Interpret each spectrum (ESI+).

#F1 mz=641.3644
{"ions": [[54.9554,3],[57.0707,3,"C4H9+"],[71.0861,3,"C5H11+"],[92.0438,5],[95.0864,4,"C7H11+"],[109.1024,3,"C8H13+"],[341.3049,21,"C21H41O3+"],[422.2588,3],[442.1533,3],[641.3666,100,"C32H58KO10+ (precursor)"]]}
Call: Ion C32H58KO10+, likely [M+K]+ of C32H58O10; structure open. This ion alone may not settle the call. Estimated probability 0.85. Retention 652 s.

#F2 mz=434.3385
{"ions": [[60.0818,29,"C3H10N+"],[86.0973,95,"C5H12N+"],[87.1007,4],[92.0420,3],[125.0004,100,"C2H6O4P+"],[127.0729,3],[139.0439,3],[184.0740,75,"C5H15NO4P+"],[185.0777,3],[434.3398,88,"C23H49NO4P+ (precursor)"]]}
Call: Ion C23H49NO4P+, likely [M+H]+ of C23H48NO4P; structure open. Likely class: Organonitrogen compounds. Estimated probability 0.82. Retention 653 s.
Structure candidates for C23H48NO4P [M+H]+, most likely first: oleylphosphocholine, CCCCCCCCC=CCCCCCCCCOP(=O)([O-])OCC[N+](C)(C)C, p=0.30 | none of these, p=0.70

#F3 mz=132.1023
{"ions": [[57.0710,18,"C4H9+"],[58.0743,1],[69.0709,5,"C5H9+"],[74.0974,27,"C4H12N+"],[75.1007,2],[86.0973,82,"C5H12N+"],[87.1008,3],[130.1597,100],[132.1026,2,"C6H14NO2+ (precursor)"]]}
Call: Ion formula C6H14NO2+; adduct and structure open. Likely class: Carboxylic acids and derivatives. Estimated probability 1.00. Retention 653 s.

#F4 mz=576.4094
{"ions": [[57.0710,36,"C4H9+ from *C(C)(C)C"],[87.0450,13,"C4H7O2+"],[89.0606,100,"C4H9O2+ from *CCOCCO"],[121.0653,25,"C8H9O+"],[133.0866,56,"C6H13O3+ from *CCOCCOCCO"],[147.0809,12,"C10H11O+"],[165.0914,20,"C10H13O2+"],[177.1128,11,"C8H17O4+ from *CCOCCOCCOCCO"],[233.1905,31,"C16H25O+ from *CCOc1ccc(C(C)(C)CC(C)(C)C)cc1"],[277.2170,38,"C18H29O2+ from *CCOCCOc1ccc(C(C)(C)CC(C)(C)C)cc1"]]}
Call: Likely Anapoe-X-114, CC(C)(C)CC(C)(C)c1ccc(OCCOCCOCCOCCOCCOCCOCCOCCO)cc1 (C30H54O9, [M+NH4]+). Likely class: Benzene and substituted derivatives. Estimated probability 0.72. Retention 654 s.
Structure candidates for C30H54O9 [M+NH4]+, most likely first: Anapoe-X-114, CC(C)(C)CC(C)(C)c1ccc(OCCOCCOCCOCCOCCOCCOCCOCCO)cc1, p=0.72 | none of these, p=0.28

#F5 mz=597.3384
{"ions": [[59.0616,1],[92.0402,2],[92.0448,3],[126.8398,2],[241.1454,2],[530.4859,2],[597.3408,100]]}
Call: Best ion formula, uncertain: C30H54KO9+. This ion alone may not settle the call. Retention 655 s.

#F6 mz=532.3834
{"ions": [[57.0710,33,"C4H9+ from *C(C)(C)C"],[87.0449,11,"C4H7O2+"],[89.0606,100],[121.0653,33,"C8H9O+"],[133.0866,58],[147.0810,10,"C10H11O+"],[165.0914,30,"C10H13O2+"],[177.1128,12],[233.1907,31,"C16H25O+ from *CCOc1ccc(C(C)(C)CC(C)(C)C)cc1"],[277.2170,39,"C18H29O2+ from *CCOCCOc1ccc(C(C)(C)CC(C)(C)C)cc1"]]}
Call: Likely CC(C)(C)CC(C)(C)c1ccc(OCCOCCOCCOCCOCCOCCOCCO)cc1 (C28H50O8, [M+NH4]+). Likely class: Benzene and substituted derivatives. Estimated probability 0.78. Retention 656 s.
Structure candidates for C28H50O8 [M+NH4]+, most likely first: CC(C)(C)CC(C)(C)c1ccc(OCCOCCOCCOCCOCCOCCOCCO)cc1, p=0.78 | none of these, p=0.22

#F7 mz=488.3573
{"ions": [[57.0710,33,"C4H9+ from *C(C)(C)C"],[89.0606,100],[121.0653,46,"C8H9O+"],[133.0866,54],[147.0809,10,"C10H11O+"],[165.0913,39,"C10H13O2+"],[177.1126,10],[209.1182,10,"C12H17O3+"],[233.1907,27,"C16H25O+ from *CCOc1ccc(C(C)(C)CC(C)(C)C)cc1"],[277.2169,32]]}
Call: Likely CC(C)(C)CC(C)(C)c1ccc(OCCOCCOCCOCCOCCOCCO)cc1 (C26H46O7, [M+NH4]+). Likely class: Benzene and substituted derivatives. Estimated probability 0.77. Retention 659 s.
Structure candidates for C26H46O7 [M+NH4]+, most likely first: CC(C)(C)CC(C)(C)c1ccc(OCCOCCOCCOCCOCCOCCO)cc1, p=0.77 | none of these, p=0.23

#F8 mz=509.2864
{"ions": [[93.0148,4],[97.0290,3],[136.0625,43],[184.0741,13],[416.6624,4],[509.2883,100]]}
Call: Best ion formula, uncertain: C24H46O9P+. This ion alone may not settle the call. Retention 660 s.

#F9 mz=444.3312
{"ions": [[57.0710,40,"C4H9+ from *C(C)(C)C"],[89.0606,100],[121.0653,73,"C8H9O+"],[133.0865,63],[147.0808,13,"C10H11O+"],[165.0914,57,"C10H13O2+"],[209.1181,18,"C12H17O3+"],[233.1908,24,"C16H25O+ from *CCOc1ccc(C(C)(C)CC(C)(C)C)cc1"],[277.2169,23],[315.1809,25,"C16H27O6+ from *c1ccc(OCCOCCOCCOCCOCCO)cc1"]]}
Call: Likely CC(C)(C)CC(C)(C)c1ccc(OCCOCCOCCOCCOCCO)cc1 (C24H42O6, [M+NH4]+). Likely class: Benzene and substituted derivatives. Estimated probability 0.75. Retention 662 s.
Structure candidates for C24H42O6 [M+NH4]+, most likely first: CC(C)(C)CC(C)(C)c1ccc(OCCOCCOCCOCCOCCO)cc1, p=0.75 | none of these, p=0.25

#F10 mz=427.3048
{"ions": [[57.0711,64,"C4H9+"],[59.0616,9],[89.0605,100],[121.0652,96,"C8H9O+"],[133.0658,8,"C9H9O+"],[133.0864,36],[147.0804,14,"C10H11O+"],[165.0913,32,"C10H13O2+"],[233.1902,15,"C16H25O+"],[277.2169,13,"C18H29O2+"]]}
Call: Tentatively CC(C)(C)CC(C)(C)c1ccc(OCCOCCOCCOCCOCCO)cc1 (C24H42O6, [M+H]+). Likely class: Benzene and substituted derivatives. Estimated probability 0.67. Retention 663 s.
Structure candidates for C24H42O6 [M+H]+, most likely first: CC(C)(C)CC(C)(C)c1ccc(OCCOCCOCCOCCOCCO)cc1, p=0.67 | none of these, p=0.33

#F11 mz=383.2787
{"ions": [[57.0710,67,"C4H9+ from *C(C)(C)C"],[89.0607,85],[93.0707,11,"C7H9+"],[121.0654,100,"C8H9O+"],[133.0865,25],[147.0809,10,"C10H11O+"],[165.0916,49,"C10H13O2+"],[209.1181,7,"C12H17O3+"],[233.1915,9,"C16H25O+ from *CCOc1ccc(C(C)(C)CC(C)(C)C)cc1"],[271.1542,10,"C14H23O5+ from *c1ccc(OCCOCCOCCOCCO)cc1"]]}
Call: Likely Triton X-45(n=4), CC(C)(C)CC(C)(C)c1ccc(OCCOCCOCCOCCO)cc1 (C22H38O5, [M+H]+). Likely class: Benzene and substituted derivatives. Estimated probability 0.76. Retention 664 s.
Structure candidates for C22H38O5 [M+H]+, most likely first: Triton X-45(n=4), CC(C)(C)CC(C)(C)c1ccc(OCCOCCOCCOCCO)cc1, p=0.76 | none of these, p=0.24

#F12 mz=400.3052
{"ions": [[57.0710,63,"C4H9+ from *C(C)(C)C"],[89.0606,94],[121.0653,100,"C8H9O+"],[133.0866,47],[165.0914,73,"C10H13O2+"],[209.1180,16,"C12H17O3+"],[233.1909,13],[271.1545,52,"C14H23O5+ from *c1ccc(OCCOCCOCCOCCO)cc1"],[272.1583,14],[277.2176,12]]}
Call: Likely Triton X-45(n=4), CC(C)(C)CC(C)(C)c1ccc(OCCOCCOCCOCCO)cc1 (C22H38O5, [M+NH4]+). Likely class: Benzene and substituted derivatives. Estimated probability 0.78. Retention 664 s.
Structure candidates for C22H38O5 [M+NH4]+, most likely first: Triton X-45(n=4), CC(C)(C)CC(C)(C)c1ccc(OCCOCCOCCOCCO)cc1, p=0.78 | none of these, p=0.22

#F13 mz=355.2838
{"ions": [[57.0711,91,"C4H9+"],[69.0709,42,"C5H9+"],[81.0707,25,"C6H9+"],[89.0606,66],[95.0861,32,"C7H11+"],[109.1017,26,"C8H13+"],[121.0653,100,"C8H9O+"],[133.0864,28],[165.0916,81,"C10H13O2+"],[227.1285,65,"C12H19O4+"]]}
Call: Best ion formula, uncertain: C21H39O4+. Estimated probability 0.56. Retention 664 s.

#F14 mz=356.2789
{"ions": [[57.0710,72,"C4H9+ from *C(C)(C)C"],[69.0709,9,"C5H9+"],[81.0707,10,"C6H9+"],[89.0606,56],[109.1017,10,"C8H13+"],[121.0653,100,"C8H9O+"],[133.0864,25],[139.0759,12,"C8H11O2+"],[165.0915,80,"C10H13O2+"],[227.1285,49,"C12H19O4+ from *c1ccc(OCCOCCOCCO)cc1"]]}
Call: Likely CC(C)(C)CC(C)(C)c1ccc(OCCOCCOCCO)cc1 (C20H34O4, [M+NH4]+). Likely class: Benzene and substituted derivatives. Estimated probability 0.71. Retention 665 s.
Structure candidates for C20H34O4 [M+NH4]+, most likely first: CC(C)(C)CC(C)(C)c1ccc(OCCOCCOCCO)cc1, p=0.71 | none of these, p=0.29

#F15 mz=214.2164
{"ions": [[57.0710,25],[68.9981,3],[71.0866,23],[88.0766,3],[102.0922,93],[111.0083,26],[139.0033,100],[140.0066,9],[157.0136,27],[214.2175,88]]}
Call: Ion C13H28NO+, likely [M+H]+ of C13H27NO; structure open. Retention 667 s.

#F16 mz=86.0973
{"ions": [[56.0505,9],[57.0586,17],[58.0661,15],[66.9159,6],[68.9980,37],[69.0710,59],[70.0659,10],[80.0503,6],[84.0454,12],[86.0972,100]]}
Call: Mass differences fit NH3 to 69.0710, C2H4 to 58.0661. By mass alone: 70.0659 C4H8N+, 69.0710 C5H9+, 58.0661 C3H8N+, 56.0505 C3H6N+. Possible markers: 70.0659 (proline immonium). Retention 669 s.

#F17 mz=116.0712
{"ions": [[68.9981,7],[70.0662,100,"C4H8N+"],[71.0693,2],[72.0817,19,"C4H10N+"],[86.0972,9],[87.0087,8],[100.1128,19],[114.0667,5],[114.0919,11],[116.0712,26]]}
Call: [M+H]+ of C5H9NO2; a weak lead is Proline, O=C(O)C1CCCN1 or something close to it. Likely class: Carboxylic acids and derivatives. Estimated probability 0.69. Retention 669 s.
Structure candidates for C5H9NO2 [M+H]+, most likely first: Proline, O=C(O)C1CCCN1, p=0.48 | none of these, p=0.52

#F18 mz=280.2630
{"ions": [[57.0710,53,"C4H9+"],[67.0552,47,"C5H7+"],[69.0710,57,"C5H9+"],[81.0707,79,"C6H9+"],[83.0865,56,"C6H11+"],[95.0864,94,"C7H11+"],[109.1019,64,"C8H13+"],[149.0239,100],[245.2278,54,"C18H29+"],[263.2380,43,"C18H31O+"]]}
Call: Ion formula C18H34NO+; adduct and structure open. Estimated probability 0.96. Retention 676 s.

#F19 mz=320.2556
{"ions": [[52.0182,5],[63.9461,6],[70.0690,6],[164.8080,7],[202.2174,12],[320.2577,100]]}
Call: Ion formula C18H35NNaO2+; adduct and structure open. This ion alone may not settle the call. Retention 676 s.

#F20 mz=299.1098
{"ions": [[69.0710,24,"C5H9+"],[71.0865,15,"C5H11+"],[81.0707,14,"C6H9+"],[83.0863,20,"C6H11+"],[95.0863,21,"C7H11+"],[97.1017,27,"C7H13+"],[109.1016,22,"C8H13+"],[155.1437,16],[211.0588,15,"C8H12NaO5+"],[299.1110,100,"C12H20NaO7+ (precursor)"]]}
Call: Likely Triethyl citrate, CCOC(=O)CC(O)(CC(=O)OCC)C(=O)OCC (C12H20O7, [M+Na]+). This scan alone may not settle the call. Estimated probability 0.77. Retention 680 s.
Structure candidates for C12H20O7 [M+Na]+, most likely first: Triethyl citrate, CCOC(=O)CC(O)(CC(=O)OCC)C(=O)OCC, p=0.77 | none of these, p=0.23

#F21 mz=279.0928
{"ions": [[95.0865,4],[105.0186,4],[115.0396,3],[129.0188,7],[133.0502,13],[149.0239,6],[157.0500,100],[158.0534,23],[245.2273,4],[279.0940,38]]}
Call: Best ion formula, uncertain: C18H16OP+. Some main peaks are unassigned, so the spectrum may be mixed. Retention 681 s.

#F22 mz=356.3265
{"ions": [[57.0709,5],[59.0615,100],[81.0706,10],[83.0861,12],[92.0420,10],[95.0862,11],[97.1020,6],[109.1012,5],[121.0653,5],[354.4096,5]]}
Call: By mass alone: 109.1012 C8H13+, 97.1020 C7H13+, 95.0862 C7H11+, 83.0861 C6H11+, 81.0706 C6H9+, 59.0615 C2H7N2+. Ranked ion formulas (unconfirmed): C20H42N3O2+, score 0.29. Retention 682 s.

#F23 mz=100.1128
{"ions": [[55.0553,41,"C4H7+"],[58.0661,15,"C3H8N+"],[72.0818,4,"C4H10N+"],[83.0864,100,"C6H11+"],[84.0897,3],[100.1128,43,"C6H14N+ (precursor)"]]}
Call: Ion C6H14N+, likely [M+H]+ of C6H13N; structure open. Likely class: Organonitrogen compounds. Estimated probability 0.87. Retention 683 s.
Structure candidates for C6H13N [M+H]+, most likely first: Cyclohexylamine, NC1CCCCC1, p=0.12 | 2,2,3,3-tetramethylaziridine, CC1(C)NC1(C)C, p=0.04 | none of these, p=0.84

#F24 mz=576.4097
{"ions": [[57.0709,42,"C4H9+"],[87.0452,12,"C4H7O2+"],[89.0606,100,"C4H9O2+"],[92.0430,11],[121.0655,13,"C8H9O+"],[133.0868,63,"C6H13O3+"],[165.0914,26,"C10H13O2+"],[233.1908,12,"C16H25O+"],[277.2164,34,"C18H29O2+"],[299.1104,15]]}
Call: Tentatively Anapoe-X-114, CC(C)(C)CC(C)(C)c1ccc(OCCOCCOCCOCCOCCOCCOCCOCCO)cc1 (C30H54O9, [M+NH4]+). Likely class: Benzene and substituted derivatives. Estimated probability 0.69. Retention 686 s.
Structure candidates for C30H54O9 [M+NH4]+, most likely first: Anapoe-X-114, CC(C)(C)CC(C)(C)c1ccc(OCCOCCOCCOCCOCCOCCOCCOCCO)cc1, p=0.69 | none of these, p=0.31

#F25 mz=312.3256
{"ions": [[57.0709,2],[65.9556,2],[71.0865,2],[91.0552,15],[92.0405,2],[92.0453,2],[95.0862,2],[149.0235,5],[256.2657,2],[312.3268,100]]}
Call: Best ion formula, uncertain: C20H42NO+. Retention 687 s.

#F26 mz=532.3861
{"ions": [[57.0709,41,"C4H9+"],[59.0615,62],[89.0605,100],[92.0424,26],[95.8972,8],[121.0652,33,"C8H9O+"],[133.0866,44],[165.0913,29,"C10H13O2+"],[233.1911,15,"C16H25O+"],[277.2172,14,"C18H29O2+"]]}
Call: Tentatively CC(C)(C)CC(C)(C)c1ccc(OCCOCCOCCOCCOCCOCCOCCO)cc1 (C28H50O8, [M+NH4]+). Estimated probability 0.55. Retention 689 s.
Structure candidates for C28H50O8 [M+NH4]+, most likely first: CC(C)(C)CC(C)(C)c1ccc(OCCOCCOCCOCCOCCOCCOCCO)cc1, p=0.55 | CCCCCCCCc1ccc(OCCOCCOCCOCCOCCOCCOCCO)cc1, p=0.05 | none of these, p=0.40

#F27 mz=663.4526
{"ions": [[55.0300,4],[57.0710,4,"C4H9+ from *C(C)(C)C"],[383.1415,9,"C22H24O4P+"],[439.2042,41,"C26H32O4P+"],[440.2074,14],[495.2668,100,"C30H40O4P+"],[496.2704,40],[497.2735,6],[551.3296,17,"C34H48O4P+"],[552.3329,8]]}
Call: Likely Tris(2,4-di-tert-butylphenyl)phosphate, CC(C)(C)c1ccc(OP(=O)(Oc2ccc(C(C)(C)C)cc2C(C)(C)C)Oc2ccc(C(C)(C)C)cc2C(C)(C)C)c(C(C)(C)C)c1 (C42H63O4P, [M+H]+). Likely class: Organic phosphoric acids and derivatives. Estimated probability 0.83. Retention 693 s.
Structure candidates for C42H63O4P [M+H]+, most likely first: Tris(2,4-di-tert-butylphenyl)phosphate, CC(C)(C)c1ccc(OP(=O)(Oc2ccc(C(C)(C)C)cc2C(C)(C)C)Oc2ccc(C(C)(C)C)cc2C(C)(C)C)c(C(C)(C)C)c1, p=0.83 | none of these, p=0.17

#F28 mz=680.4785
{"ions": [[92.0430,5],[184.0741,19,"C5H15NO4P+"],[439.2040,19,"C26H32O4P+"],[481.2133,3],[495.2669,100,"C30H40O4P+"],[496.2692,36],[551.3320,37,"C34H48O4P+"],[552.3286,24,"C33H47NO4P+"],[607.3901,9],[608.3947,4]]}
Call: Best ion formula, uncertain: C42H67NO4P+. Estimated probability 0.67. Retention 693 s.

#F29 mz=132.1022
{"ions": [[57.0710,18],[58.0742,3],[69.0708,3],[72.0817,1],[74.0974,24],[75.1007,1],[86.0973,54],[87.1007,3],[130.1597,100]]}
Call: Ion formula C6H14NO2+; adduct and structure open. Retention 697 s.

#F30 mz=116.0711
{"ions": [[68.9981,7],[70.0662,100,"C4H8N+"],[72.0818,18,"C4H10N+"],[86.0971,8],[87.0085,7],[88.0763,2],[100.1128,19],[114.0666,7],[114.0918,9],[116.0712,26]]}
Call: [M+H]+ of C5H9NO2; a weak lead is Proline, O=C(O)C1CCCN1 or something close to it. Likely class: Carboxylic acids and derivatives. Estimated probability 0.69. Retention 698 s.
Structure candidates for C5H9NO2 [M+H]+, most likely first: Proline, O=C(O)C1CCCN1, p=0.48 | none of these, p=0.52

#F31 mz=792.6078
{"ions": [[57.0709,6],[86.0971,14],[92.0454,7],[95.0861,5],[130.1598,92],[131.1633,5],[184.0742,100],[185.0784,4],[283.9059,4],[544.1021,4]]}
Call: By mass alone: 130.1598 C8H20N+, 86.0971 C5H12N+, 57.0709 C4H9+. Retention 709 s.

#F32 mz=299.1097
{"ions": [[57.0707,3,"C4H9+"],[92.0424,8],[211.0586,12,"C8H12NaO5+"],[271.0787,4,"C10H16NaO7+"],[299.1108,100,"C12H20NaO7+ (precursor)"]]}
Call: Likely Triethyl citrate, CCOC(=O)CC(O)(CC(=O)OCC)C(=O)OCC (C12H20O7, [M+Na]+). Estimated probability 0.88. Retention 714 s.
Structure candidates for C12H20O7 [M+Na]+, most likely first: Triethyl citrate, CCOC(=O)CC(O)(CC(=O)OCC)C(=O)OCC, p=0.88 | none of these, p=0.12

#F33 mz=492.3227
{"ions": [[77.0084,1],[92.0390,2],[92.0443,2],[251.0474,8,"C12H12O4P+"],[307.1099,44,"C16H20O4P+"],[308.1127,7],[357.2920,1],[363.1726,100,"C20H28O4P+"],[364.1763,19],[419.2362,10,"C24H36O4P+"]]}
Call: Tentatively bis(2,4-ditert-butylphenyl) hydrogen phosphate, CC(C)(C)c1ccc(OP(=O)(O)Oc2ccc(C(C)(C)C)cc2C(C)(C)C)c(C(C)(C)C)c1 (C28H43O4P, [M+NH4]+). Likely class: Organic phosphoric acids and derivatives. Estimated probability 0.63. Retention 714 s.
Structure candidates for C28H43O4P [M+NH4]+, most likely first: bis(2,4-ditert-butylphenyl) hydrogen phosphate, CC(C)(C)c1ccc(OP(=O)(O)Oc2ccc(C(C)(C)C)cc2C(C)(C)C)c(C(C)(C)C)c1, p=0.63 | bis(2,6-ditert-butylphenyl) hydrogen phosphate, CC(C)(C)c1cccc(C(C)(C)C)c1OP(=O)(O)Oc1c(C(C)(C)C)cccc1C(C)(C)C, p=0.04 | bis(3,5-ditert-butylphenyl) hydrogen phosphate, CC(C)(C)c1cc(OP(=O)(O)Oc2cc(C(C)(C)C)cc(C(C)(C)C)c2)cc(C(C)(C)C)c1, p=0.03 | none of these, p=0.30

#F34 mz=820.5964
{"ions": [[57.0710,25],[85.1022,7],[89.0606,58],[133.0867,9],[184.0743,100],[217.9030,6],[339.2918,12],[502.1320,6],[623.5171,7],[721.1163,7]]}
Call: By mass alone: 133.0867 C6H13O3+, 89.0606 C4H9O2+, 85.1022 C6H13+, 57.0710 C4H9+. Possible markers: 89.0606 (polyethylene glycol unit). Retention 715 s.

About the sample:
Organism: Homo sapiens
Mass spectrometer: Q Exactive
Study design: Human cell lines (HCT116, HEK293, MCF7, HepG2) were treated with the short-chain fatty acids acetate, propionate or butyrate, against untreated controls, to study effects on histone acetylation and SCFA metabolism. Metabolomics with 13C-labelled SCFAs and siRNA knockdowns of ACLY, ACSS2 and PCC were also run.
Sample: material: cultured cells
Data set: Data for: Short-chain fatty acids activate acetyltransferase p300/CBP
